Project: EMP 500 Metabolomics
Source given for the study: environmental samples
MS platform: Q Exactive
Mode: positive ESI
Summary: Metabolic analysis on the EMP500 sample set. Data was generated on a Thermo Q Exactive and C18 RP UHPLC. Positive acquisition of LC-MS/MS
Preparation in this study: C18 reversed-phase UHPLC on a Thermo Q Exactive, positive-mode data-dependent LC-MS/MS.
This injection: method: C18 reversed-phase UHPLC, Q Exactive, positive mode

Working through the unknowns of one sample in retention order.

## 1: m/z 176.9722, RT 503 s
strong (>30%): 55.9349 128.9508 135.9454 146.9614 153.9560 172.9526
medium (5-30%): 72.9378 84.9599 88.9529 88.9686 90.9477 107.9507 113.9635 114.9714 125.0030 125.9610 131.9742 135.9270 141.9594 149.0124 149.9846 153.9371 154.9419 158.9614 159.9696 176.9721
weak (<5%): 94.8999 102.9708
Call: Reads as inorganic or metal-containing ion. Estimated probability 0.80.

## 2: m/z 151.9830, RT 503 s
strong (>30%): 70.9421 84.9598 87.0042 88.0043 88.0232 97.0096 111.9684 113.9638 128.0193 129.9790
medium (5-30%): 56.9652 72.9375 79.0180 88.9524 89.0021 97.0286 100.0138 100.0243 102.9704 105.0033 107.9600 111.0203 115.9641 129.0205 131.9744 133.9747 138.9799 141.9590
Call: Reads as inorganic or metal-containing ion. A better scan would help confirm this. Estimated probability 0.78.

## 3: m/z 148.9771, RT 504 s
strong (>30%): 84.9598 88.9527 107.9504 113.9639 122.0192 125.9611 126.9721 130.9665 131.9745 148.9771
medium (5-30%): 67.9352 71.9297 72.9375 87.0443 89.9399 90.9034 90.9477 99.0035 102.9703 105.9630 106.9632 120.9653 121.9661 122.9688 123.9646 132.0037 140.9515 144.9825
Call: Reads as inorganic or metal-containing ion. Estimated probability 0.80.
